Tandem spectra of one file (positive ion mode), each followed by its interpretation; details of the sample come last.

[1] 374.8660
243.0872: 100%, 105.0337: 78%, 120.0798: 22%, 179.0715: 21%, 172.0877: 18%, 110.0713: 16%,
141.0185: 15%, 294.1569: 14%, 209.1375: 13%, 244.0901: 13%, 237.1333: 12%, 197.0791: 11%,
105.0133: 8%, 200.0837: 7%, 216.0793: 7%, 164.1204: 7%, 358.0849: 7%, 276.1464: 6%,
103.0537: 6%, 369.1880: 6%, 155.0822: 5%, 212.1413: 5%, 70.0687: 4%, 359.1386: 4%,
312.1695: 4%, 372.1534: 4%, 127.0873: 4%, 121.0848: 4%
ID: By mass alone: 110.0713 C5H8N3+, 103.0537 C8H7+. Often a marker: 110.0713 (histidine immonium); isomers are possible. RT = 3.3 min

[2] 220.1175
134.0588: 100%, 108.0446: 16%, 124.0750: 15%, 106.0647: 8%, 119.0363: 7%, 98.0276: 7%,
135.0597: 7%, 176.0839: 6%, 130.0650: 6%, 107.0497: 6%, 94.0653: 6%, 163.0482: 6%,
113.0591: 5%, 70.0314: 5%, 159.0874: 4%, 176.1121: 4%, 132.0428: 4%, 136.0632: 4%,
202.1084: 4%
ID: Ion formula C9H18NO5+; adduct and structure open. A better scan would help confirm this. RT = 0.6 min

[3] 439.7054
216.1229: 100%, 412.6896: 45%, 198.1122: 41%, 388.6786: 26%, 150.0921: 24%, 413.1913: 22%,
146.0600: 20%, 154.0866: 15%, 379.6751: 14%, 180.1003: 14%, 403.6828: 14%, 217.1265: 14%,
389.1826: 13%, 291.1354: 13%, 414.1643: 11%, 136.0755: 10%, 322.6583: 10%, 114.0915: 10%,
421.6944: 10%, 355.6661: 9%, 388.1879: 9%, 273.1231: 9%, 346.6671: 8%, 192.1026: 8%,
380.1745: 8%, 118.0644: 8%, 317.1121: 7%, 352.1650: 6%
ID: By mass alone: 154.0866 C8H12NO2+, 150.0921 C9H12NO+, 114.0915 C6H12NO+. RT = 3.4 min

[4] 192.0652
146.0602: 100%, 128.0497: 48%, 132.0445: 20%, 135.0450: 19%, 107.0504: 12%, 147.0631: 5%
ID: Mass differences fit CH2O2 to 146.0602, C2H4O2 to 132.0445, CH2O2 + H2O to 128.0497. Likely (2-oxo-2,3-dihydro-1H-indol-3-yl)acetic acid, O=C(O)CC1C(O)=Nc2ccccc21 (C10H9NO3, [M+H]+). Likely class: Indoles and derivatives. (p = 0.86). RT = 3.0 min.
Candidates for C10H9NO3 [M+H]+, with the chance of each: 0.86 (2-oxo-2,3-dihydro-1H-indol-3-yl)acetic acid, O=C(O)CC1C(O)=Nc2ccccc21 | 0.14 something else

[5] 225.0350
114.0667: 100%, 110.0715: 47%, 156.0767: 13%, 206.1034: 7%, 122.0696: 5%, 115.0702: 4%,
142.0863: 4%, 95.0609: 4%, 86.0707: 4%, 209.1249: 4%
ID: Ranked ion formulas (unconfirmed): C6H8ClF2N4O+, score 0.09. RT = 0.2 min

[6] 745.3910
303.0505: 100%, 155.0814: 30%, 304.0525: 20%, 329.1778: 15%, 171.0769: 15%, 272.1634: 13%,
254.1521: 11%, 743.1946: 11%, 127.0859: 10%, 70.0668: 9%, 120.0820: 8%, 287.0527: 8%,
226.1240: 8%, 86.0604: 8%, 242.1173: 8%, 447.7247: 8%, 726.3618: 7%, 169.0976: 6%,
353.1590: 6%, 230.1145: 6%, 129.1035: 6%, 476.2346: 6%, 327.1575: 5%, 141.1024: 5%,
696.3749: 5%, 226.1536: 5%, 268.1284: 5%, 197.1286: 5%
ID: By mass alone: 171.0769 C7H11N2O3+, 169.0976 C8H13N2O2+, 86.0604 C4H8NO+. RT = 3.6 min

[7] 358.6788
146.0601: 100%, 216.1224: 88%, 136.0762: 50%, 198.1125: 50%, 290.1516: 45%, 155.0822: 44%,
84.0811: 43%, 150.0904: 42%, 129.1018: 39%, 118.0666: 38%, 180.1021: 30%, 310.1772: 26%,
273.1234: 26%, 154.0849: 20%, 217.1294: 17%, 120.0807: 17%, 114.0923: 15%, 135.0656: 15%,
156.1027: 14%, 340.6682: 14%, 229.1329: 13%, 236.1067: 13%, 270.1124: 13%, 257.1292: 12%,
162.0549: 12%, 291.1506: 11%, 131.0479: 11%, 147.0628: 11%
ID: Mass differences fit H2O to 340.6682. By mass alone: 136.0762 C8H10NO+, 120.0807 C8H10N+, 84.0811 C5H10N+. Often a marker: 136.0762 (tyrosine immonium), 120.0807 (phenylalanine immonium), 84.0811 (lysine or pipecolate immonium); isomers are possible. RT = 3.4 min

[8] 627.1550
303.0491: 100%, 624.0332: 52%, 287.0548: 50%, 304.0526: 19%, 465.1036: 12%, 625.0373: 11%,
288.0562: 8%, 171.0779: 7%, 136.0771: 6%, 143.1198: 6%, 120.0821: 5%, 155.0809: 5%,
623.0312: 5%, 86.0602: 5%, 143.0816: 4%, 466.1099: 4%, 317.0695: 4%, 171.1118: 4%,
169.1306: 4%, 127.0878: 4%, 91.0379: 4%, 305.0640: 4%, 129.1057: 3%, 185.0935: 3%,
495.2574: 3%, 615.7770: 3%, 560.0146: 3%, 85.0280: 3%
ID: Mass differences fit C6H10O5 to 465.1036, C12H20O10 to 303.0491. Ion formula C27H31O17+; adduct and structure open. A better scan would help confirm this. (p = 0.96). RT = 3.6 min

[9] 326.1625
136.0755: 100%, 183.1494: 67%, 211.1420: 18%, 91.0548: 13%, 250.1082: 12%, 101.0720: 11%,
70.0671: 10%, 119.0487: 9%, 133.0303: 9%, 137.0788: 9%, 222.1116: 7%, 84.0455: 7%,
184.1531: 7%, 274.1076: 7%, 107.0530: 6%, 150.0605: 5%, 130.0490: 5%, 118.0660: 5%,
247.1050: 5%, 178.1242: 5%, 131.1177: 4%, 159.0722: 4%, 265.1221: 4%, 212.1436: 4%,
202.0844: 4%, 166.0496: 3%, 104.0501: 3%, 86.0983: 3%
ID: By mass alone: 118.0660 C8H8N+, 91.0548 C7H7+. RT = 3.7 min

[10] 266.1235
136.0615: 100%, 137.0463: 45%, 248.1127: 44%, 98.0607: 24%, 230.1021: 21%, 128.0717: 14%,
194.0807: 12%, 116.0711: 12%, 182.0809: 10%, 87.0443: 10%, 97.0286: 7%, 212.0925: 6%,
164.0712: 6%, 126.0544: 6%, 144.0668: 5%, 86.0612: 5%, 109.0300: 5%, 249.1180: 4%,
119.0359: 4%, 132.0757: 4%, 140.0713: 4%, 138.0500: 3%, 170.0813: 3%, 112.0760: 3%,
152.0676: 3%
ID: Mass differences fit H2O to 248.1127, 2 H2O to 230.1021. Ion C10H20NO7+, likely [M+H]+ of C10H19NO7; structure open. (p = 0.84). RT = 0.3 min.
Candidates for C10H19NO7 [M+H]+, with the chance of each: 0.19 1-[(3-carboxypropyl)amino]-1-deoxy-fructofuranose, O=C(O)CCCNCC1(O)OC(CO)C(O)C1O | 0.07 O=C(O)CCCNCC1(O)OCC(O)C(O)C1O | 0.04 O=CC(NCCCC(=O)O)C(O)C(O)C(O)CO (in silico) | 0.04 O=C(O)CCCNC1C(O)OC(CO)C(O)C1O | 0.66 something else

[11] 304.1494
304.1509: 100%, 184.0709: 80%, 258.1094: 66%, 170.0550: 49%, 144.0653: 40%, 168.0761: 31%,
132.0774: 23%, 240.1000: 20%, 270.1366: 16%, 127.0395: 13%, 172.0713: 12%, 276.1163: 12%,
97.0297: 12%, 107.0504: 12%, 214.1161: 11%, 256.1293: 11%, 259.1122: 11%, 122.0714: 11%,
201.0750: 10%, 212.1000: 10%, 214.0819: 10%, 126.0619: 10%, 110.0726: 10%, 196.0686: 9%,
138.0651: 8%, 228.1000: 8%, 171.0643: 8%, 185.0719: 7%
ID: By mass alone: 172.0713 C6H10N3O3+, 144.0653 C6H10NO3+, 127.0395 C6H7O3+. RT = 0.4 min

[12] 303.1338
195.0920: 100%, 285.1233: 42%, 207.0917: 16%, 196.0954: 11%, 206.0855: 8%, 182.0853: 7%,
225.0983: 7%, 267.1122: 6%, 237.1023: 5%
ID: Mass differences fit H2O to 285.1233. [M+H]+ of C16H18N2O4; best candidate, uncertain: Aspergillspin B, OCC(O)C(O)CC(O)c1nccc2c1[nH]c1ccccc12. Likely class: Harmala alkaloids. (p = 0.63). RT = 2.5 min.
Candidates for C16H18N2O4 [M+H]+, with the chance of each: 0.63 Aspergillspin B, OCC(O)C(O)CC(O)c1nccc2c1[nH]c1ccccc12 | 0.37 something else

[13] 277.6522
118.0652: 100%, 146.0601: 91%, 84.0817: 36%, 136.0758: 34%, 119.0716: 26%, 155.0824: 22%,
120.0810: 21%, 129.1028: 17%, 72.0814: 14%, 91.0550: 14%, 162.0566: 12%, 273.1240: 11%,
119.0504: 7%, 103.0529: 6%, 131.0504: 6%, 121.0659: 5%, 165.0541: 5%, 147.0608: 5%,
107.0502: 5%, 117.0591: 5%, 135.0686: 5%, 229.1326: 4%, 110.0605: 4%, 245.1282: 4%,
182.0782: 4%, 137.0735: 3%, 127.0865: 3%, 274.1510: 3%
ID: By mass alone: 72.0814 C4H10N+. RT = 3.4 min

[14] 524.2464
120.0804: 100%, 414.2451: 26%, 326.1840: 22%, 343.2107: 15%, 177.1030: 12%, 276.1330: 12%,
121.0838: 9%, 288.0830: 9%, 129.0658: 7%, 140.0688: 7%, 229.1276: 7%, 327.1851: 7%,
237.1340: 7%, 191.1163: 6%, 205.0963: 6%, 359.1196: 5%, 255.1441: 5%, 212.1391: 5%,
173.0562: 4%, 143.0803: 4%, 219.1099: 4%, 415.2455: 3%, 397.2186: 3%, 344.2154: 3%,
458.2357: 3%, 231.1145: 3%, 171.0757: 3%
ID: By mass alone: 129.0658 C5H9N2O2+, 120.0804 C8H10N+. Often a marker: 120.0804 (phenylalanine immonium); isomers are possible. RT = 3.2 min

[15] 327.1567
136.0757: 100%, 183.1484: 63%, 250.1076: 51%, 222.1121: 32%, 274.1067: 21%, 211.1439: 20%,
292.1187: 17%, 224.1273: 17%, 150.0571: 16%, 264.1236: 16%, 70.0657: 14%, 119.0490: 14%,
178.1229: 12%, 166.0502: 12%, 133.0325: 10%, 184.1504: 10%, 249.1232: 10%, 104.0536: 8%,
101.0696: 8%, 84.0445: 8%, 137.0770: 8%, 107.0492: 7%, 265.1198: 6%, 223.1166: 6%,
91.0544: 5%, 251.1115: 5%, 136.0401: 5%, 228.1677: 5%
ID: By mass alone: 107.0492 C7H7O+, 84.0445 C4H6NO+, 70.0657 C4H8N+. RT = 3.7 min

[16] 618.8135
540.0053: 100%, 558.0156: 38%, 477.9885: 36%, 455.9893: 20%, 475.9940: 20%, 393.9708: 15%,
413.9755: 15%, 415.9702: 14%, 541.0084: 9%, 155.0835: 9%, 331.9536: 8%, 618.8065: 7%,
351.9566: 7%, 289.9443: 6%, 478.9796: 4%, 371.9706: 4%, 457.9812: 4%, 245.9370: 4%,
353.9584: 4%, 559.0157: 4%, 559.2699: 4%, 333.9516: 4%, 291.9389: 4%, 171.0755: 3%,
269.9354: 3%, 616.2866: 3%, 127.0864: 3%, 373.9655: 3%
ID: Reads as inorganic or metal-containing ion. (p = 0.80). RT = 3.0 min

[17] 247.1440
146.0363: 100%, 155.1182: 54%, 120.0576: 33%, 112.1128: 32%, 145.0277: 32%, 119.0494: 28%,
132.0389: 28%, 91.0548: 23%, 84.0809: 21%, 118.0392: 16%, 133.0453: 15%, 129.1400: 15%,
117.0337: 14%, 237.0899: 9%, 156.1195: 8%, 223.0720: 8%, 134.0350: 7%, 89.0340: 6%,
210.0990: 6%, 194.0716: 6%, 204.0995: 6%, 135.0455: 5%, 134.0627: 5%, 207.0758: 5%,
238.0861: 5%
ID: By mass alone: 155.1182 C8H15N2O+, 112.1128 C7H14N+, 91.0548 C7H7+. Often a marker: 91.0548 (benzyl or tropylium); isomers are possible. Ranked ion formulas (unconfirmed): C14H19N2O2+, score 0.68. RT = 3.5 min

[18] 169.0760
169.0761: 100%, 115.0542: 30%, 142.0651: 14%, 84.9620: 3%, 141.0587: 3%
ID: Mass differences fit HCN to 142.0651. [M+H]+ of C11H8N2; best candidate, uncertain: Norharman, c1ccc2c(c1)[nH]c1cnccc12. (p = 0.53). RT = 3.0 min.
Candidates for C11H8N2 [M+H]+, with the chance of each: 0.53 Norharman, c1ccc2c(c1)[nH]c1cnccc12 | 0.04 5-Carboline, c1ccc2c(c1)[nH]c1ccncc12 | 0.43 something else

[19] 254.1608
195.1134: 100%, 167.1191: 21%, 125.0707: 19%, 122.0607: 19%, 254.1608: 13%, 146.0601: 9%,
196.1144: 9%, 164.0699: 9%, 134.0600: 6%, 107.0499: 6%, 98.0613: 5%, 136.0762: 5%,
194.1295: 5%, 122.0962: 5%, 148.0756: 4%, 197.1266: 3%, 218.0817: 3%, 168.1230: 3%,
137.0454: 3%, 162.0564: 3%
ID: [M+H]+ of C11H19N5O2; a weak lead is Verpacamide A, NC(N)=NCCCC1NC(=O)C2CCCN2C1=O or something close to it. A better scan would help confirm this. (p = 0.55). RT = 0.4 min.
Candidates for C11H19N5O2 [M+H]+, with the chance of each: 0.55 Verpacamide A, NC(N)=NCCCC1NC(=O)C2CCCN2C1=O | 0.45 something else

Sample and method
Source given for the study: food metagenome
Mass spectrometer: maXis
Food description: duck
Method: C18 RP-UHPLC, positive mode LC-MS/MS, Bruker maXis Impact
Material: Duck_cooked_NS_as_to_skin_eaten
Extract: ethanol
Study: GFOP - Food - Plate22 grain complex
MassIVE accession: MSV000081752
